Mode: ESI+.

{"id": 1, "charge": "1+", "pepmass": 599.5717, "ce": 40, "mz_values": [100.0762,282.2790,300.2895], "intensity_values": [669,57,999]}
Ion formula probably C36H75N2O4+. Another ion of the same compound would help confirm this. Retention time: 64 s.

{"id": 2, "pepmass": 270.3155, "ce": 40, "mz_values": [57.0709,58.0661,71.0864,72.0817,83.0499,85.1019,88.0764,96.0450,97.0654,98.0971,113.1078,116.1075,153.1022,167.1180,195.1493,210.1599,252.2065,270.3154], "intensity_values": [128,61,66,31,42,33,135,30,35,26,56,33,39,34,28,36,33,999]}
Ion formula probably C18H40N+. The spectrum may be mixed. Retention time: 69 s.

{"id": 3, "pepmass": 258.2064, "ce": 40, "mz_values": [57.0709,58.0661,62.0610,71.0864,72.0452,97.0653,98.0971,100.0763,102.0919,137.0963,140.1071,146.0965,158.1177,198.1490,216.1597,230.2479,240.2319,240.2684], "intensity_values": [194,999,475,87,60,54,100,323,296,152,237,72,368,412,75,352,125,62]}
Ion formula probably C14H28NO3+. (p = 0.80) The spectrum may be mixed. Retention time: 70 s.

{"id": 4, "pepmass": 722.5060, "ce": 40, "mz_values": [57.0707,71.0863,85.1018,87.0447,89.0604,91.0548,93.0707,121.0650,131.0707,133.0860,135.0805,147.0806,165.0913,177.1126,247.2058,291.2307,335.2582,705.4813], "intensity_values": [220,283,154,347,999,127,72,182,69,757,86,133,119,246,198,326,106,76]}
[M+NH4]+ of C37H68O12; a weak lead is CCCCCCCCCc1ccc(OCCOCCOCCOCCOCCOCCOCCOCCOCCOCCOCCO)cc1 or something close to it. (p = 0.52). Retention time: 63 s.
Possible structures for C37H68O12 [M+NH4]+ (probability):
- CCCCCCCCCc1ccc(OCCOCCOCCOCCOCCOCCOCCOCCOCCOCCOCCO)cc1 (37%)
- CCCCCCC(C)(C)c1ccc(OCCOCCOCCOCCOCCOCCOCCOCCOCCOCCOCCO)cc1 (11%)
- CCC(C)CCC(CC)c1ccc(OCCOCCOCCOCCOCCOCCOCCOCCOCCOCCOCCO)cc1 (6%)
- none of these (46%)

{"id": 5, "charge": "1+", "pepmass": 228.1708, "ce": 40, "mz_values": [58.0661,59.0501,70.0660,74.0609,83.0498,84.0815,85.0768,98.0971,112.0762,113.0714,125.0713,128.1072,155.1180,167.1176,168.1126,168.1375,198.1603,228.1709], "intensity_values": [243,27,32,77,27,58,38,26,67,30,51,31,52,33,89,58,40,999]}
Ion formula probably C11H22N3O2+. Another ion of the same compound would help confirm this. (p = 0.79). Retention time: 67 s.

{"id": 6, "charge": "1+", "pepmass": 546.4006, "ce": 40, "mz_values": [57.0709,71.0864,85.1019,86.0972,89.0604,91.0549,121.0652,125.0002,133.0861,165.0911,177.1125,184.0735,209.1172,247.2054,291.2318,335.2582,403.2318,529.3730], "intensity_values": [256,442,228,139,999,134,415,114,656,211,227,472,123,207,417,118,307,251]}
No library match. No formula scored well. Fragments with one fitting formula: 91.0549 C7H7+, 89.0604 C4H9O2+, 86.0972 C5H12N+, 85.1019 C6H13+, 71.0864 C5H11+, 57.0709 C4H9+. Possible markers: 89.0604 (polyethylene glycol unit). Retention time: 65 s.

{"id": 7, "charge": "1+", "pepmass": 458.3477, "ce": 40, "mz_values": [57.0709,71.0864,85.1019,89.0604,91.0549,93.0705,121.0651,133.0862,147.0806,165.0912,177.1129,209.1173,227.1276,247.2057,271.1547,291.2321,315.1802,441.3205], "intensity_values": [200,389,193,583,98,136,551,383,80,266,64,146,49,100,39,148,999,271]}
[M+NH4]+ of C25H44O6; a weak lead is CCCCCCCCCc1ccc(OCCOCCOCCOCCOCCO)cc1 or something close to it. (p = 0.51). Retention time: 68 s.
Possible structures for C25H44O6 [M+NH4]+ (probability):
- CCCCCCC(C)(C)c1ccc(OCCOCCOCCOCCOCCO)cc1 (28%)
- CCCCCCCCCc1ccc(OCCOCCOCCOCCOCCO)cc1 (14%)
- none of these (58%)

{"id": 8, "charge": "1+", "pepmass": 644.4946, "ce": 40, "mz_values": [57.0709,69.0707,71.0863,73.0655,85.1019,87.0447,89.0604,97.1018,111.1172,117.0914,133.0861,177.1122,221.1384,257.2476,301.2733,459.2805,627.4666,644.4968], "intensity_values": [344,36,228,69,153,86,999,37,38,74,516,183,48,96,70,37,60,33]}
Fragments: 177.1122 C8H17O4+, 133.0861 C6H13O3+, 89.0604 C4H9O2+, 85.1019 C6H13+, 71.0863 C5H11+, 57.0709 C4H9+. [M+NH4]+ of C32H66O11; a weak lead is CCCCCCCCCCCCOCCOCCOCCOCCOCCOCCOCCOCCOCCOCCO or something close to it. Class: Organooxygen compounds. (p = 0.53). Retention time: 71 s.
Possible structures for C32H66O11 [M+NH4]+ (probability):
- CCCCCCCCCCCCOCCOCCOCCOCCOCCOCCOCCOCCOCCOCCO (53%)
- none of these (47%)

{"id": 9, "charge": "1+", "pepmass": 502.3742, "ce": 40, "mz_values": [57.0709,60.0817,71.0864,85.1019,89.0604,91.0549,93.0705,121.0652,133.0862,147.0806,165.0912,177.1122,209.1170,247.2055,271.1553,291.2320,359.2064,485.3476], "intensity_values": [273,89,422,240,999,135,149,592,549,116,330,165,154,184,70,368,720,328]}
[M+NH4]+ of C27H48O7; a weak lead is CCCCCCCCCc1ccc(OCCOCCOCCOCCOCCOCCO)cc1 or something close to it. Class: Benzene and substituted derivatives. (p = 0.51). Retention time: 67 s.
Possible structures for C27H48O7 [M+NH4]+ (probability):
- CCCCCCC(C)(C)c1ccc(OCCOCCOCCOCCOCCOCCO)cc1 (21%)
- CCCCCCCCCc1ccc(OCCOCCOCCOCCOCCOCCO)cc1 (14%)
- none of these (65%)

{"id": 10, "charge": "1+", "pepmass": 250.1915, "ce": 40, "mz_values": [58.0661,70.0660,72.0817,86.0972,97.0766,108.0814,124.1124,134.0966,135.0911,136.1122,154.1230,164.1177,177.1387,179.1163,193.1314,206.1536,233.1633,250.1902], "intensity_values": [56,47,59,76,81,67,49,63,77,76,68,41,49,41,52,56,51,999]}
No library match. No formula scored well. Fragments with one fitting formula: 136.1122 C9H14N+, 124.1124 C8H14N+, 108.0814 C7H10N+, 97.0766 C5H9N2+, 86.0972 C5H12N+, 72.0817 C4H10N+, 70.0660 C4H8N+, 58.0661 C3H8N+. Possible markers: 86.0972 (leucine or isoleucine immonium), 70.0660 (proline immonium). Retention time: 68 s.

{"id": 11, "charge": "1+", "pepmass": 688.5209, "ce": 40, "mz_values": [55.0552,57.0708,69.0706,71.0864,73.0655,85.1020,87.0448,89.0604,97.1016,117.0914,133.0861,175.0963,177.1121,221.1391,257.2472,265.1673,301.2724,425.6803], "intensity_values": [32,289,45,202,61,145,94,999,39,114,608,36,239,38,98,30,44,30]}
[M+NH4]+ of C34H70O12; a weak lead is CCCCCCCCCCCCOCCOCCOCCOCCOCCOCCOCCOCCOCCOCCOCCO or something close to it. (p = 0.56). Retention time: 72 s.
Possible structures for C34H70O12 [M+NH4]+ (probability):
- CCCCCCCCCCCCOCCOCCOCCOCCOCCOCCOCCOCCOCCOCCOCCO (56%)
- none of these (44%)

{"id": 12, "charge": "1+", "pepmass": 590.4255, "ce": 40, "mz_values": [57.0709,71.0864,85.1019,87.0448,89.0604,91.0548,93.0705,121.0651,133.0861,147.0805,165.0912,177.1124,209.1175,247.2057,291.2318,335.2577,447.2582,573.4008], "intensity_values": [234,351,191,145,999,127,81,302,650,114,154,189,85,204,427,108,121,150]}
Main product ions: 121.0651 C8H9O+, 71.0864 C5H11+, 57.0709 C4H9+. [M+NH4]+ of C31H56O9; a weak lead is CCCCCCCCCc1ccc(OCCOCCOCCOCCOCCOCCOCCOCCO)cc1 or something close to it. Class: Phenol ethers. (p = 0.52). Retention time: 64 s.
Possible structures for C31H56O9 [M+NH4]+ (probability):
- CCCCCCCCCc1ccc(OCCOCCOCCOCCOCCOCCOCCOCCO)cc1 (30%)
- CCCCCCC(C)(C)c1ccc(OCCOCCOCCOCCOCCOCCOCCOCCO)cc1 (20%)
- none of these (50%)

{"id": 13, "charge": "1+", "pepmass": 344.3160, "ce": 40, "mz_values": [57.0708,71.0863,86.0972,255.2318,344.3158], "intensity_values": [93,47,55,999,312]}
Composition C20H42NO3+; not identified further. Retention time: 71 s.

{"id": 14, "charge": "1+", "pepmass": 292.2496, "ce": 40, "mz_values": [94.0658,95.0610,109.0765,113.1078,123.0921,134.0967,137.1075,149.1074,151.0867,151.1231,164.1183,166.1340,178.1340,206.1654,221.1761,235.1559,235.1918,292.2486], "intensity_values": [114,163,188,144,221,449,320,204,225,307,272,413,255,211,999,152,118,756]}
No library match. Formula candidates: C16H30N5+ (96% of fragment height). If right, neutral C16H29N5, [M+H]+. If C16H30N5+: main product ions: 221.1761 C12H21N4+, 166.1340 C9H16N3+. Retention time: 68 s.

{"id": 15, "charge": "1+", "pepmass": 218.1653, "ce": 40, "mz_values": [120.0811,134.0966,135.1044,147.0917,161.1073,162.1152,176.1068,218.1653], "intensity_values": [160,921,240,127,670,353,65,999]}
Assigned ions: 161.1073 C10H13N2+, 147.0917 C9H11N2+, 120.0811 C8H10N+. Ion formula probably C13H20N3+. (p = 0.54). Retention time: 67 s.

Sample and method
Source: Mus musculus
Instrument: Thermo Q Exactive Plus Orbitrap
Run details: method: positive ion mode, reversed phase C18; material: heart; time: 8 weeks post-surgery; treatment: sham surgery (control); genotype: Fgf21 floxed control (wild type); surgery: Sham
Study: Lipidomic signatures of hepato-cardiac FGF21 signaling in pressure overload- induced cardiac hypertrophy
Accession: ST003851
